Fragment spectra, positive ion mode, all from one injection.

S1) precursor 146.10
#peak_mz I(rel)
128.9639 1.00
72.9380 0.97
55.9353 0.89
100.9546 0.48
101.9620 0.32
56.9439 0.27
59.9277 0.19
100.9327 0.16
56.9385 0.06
Reads as inorganic or metal-containing ion. Retention time: 4.8 min.

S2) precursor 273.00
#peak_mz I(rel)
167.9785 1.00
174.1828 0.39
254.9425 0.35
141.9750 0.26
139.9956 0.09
Reads as inorganic or metal-containing ion. This scan alone may not settle the call. Retention time: 4.8 min.

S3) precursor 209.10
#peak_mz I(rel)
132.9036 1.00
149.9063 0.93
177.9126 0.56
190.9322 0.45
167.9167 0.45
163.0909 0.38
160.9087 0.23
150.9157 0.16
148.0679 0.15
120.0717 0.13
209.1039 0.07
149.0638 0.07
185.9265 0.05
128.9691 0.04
Reads as inorganic or metal-containing ion. Retention time: 4.8 min.

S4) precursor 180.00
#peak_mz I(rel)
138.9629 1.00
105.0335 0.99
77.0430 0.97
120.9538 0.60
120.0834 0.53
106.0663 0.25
Reads as inorganic or metal-containing ion. This scan alone may not settle the call. Retention time: 4.8 min.

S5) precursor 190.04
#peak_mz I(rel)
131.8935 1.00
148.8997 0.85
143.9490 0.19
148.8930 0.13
Reads as inorganic or metal-containing ion. This scan alone may not settle the call. Retention time: 4.8 min.

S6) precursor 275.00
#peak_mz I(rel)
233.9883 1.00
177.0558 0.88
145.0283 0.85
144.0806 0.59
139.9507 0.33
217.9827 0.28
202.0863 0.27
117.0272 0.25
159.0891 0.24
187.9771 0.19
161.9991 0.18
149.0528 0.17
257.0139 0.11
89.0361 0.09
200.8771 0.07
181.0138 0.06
Reads as inorganic or metal-containing ion. This scan alone may not settle the call. Retention time: 4.8 min.

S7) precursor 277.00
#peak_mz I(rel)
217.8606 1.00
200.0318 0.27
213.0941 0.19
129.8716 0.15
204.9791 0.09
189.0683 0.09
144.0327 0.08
Reads as inorganic or metal-containing ion. This scan alone may not settle the call. Retention time: 4.8 min.

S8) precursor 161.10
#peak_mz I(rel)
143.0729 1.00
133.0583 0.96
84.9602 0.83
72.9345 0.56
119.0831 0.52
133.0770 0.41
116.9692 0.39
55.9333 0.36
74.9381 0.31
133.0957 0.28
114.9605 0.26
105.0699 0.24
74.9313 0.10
Reads as inorganic or metal-containing ion. This scan alone may not settle the call. Retention time: 4.8 min.

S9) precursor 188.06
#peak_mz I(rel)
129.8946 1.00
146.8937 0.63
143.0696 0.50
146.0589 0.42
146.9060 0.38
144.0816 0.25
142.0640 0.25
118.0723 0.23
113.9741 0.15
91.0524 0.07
Reads as inorganic or metal-containing ion. This scan alone may not settle the call. Retention time: 4.8 min.

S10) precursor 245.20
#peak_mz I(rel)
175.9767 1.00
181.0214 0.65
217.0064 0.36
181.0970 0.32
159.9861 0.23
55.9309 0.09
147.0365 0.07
Reads as inorganic or metal-containing ion. This scan alone may not settle the call. Retention time: 4.8 min.

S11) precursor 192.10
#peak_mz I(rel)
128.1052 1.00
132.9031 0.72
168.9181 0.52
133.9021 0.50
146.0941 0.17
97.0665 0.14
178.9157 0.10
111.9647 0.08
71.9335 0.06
Reads as inorganic or metal-containing ion. This scan alone may not settle the call. Retention time: 4.8 min.

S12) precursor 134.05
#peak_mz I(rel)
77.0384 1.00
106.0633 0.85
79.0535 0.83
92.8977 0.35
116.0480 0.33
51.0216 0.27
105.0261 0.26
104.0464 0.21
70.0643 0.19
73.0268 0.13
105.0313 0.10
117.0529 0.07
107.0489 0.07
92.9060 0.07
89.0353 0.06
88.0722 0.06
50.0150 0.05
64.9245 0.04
Reads as inorganic or metal-containing ion. This scan alone may not settle the call. Retention time: 4.8 min.

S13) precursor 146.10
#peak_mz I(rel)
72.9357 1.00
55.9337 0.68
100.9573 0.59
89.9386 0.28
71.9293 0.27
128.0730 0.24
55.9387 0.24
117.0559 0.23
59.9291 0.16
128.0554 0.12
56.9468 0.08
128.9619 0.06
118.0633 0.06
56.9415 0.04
Reads as inorganic or metal-containing ion. Retention time: 4.8 min.

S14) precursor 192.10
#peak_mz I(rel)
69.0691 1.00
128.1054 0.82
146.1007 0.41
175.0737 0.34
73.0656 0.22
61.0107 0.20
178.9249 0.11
Reads as inorganic or metal-containing ion. This scan alone may not settle the call. Retention time: 4.8 min.

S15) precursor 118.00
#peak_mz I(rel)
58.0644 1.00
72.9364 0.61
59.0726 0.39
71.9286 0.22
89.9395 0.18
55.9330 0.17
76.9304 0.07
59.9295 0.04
Reads as inorganic or metal-containing ion. Retention time: 4.8 min.

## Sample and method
Sample origin: Mus musculus
Acquired on: ABI Sciex 5600 TripleTOF
Preparation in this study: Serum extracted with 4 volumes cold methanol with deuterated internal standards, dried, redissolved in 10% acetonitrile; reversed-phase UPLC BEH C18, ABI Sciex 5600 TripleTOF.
This injection: treatment: none (chow diet); genotype: Ahr heterozygous (Ahr+/-); material: serum
Title: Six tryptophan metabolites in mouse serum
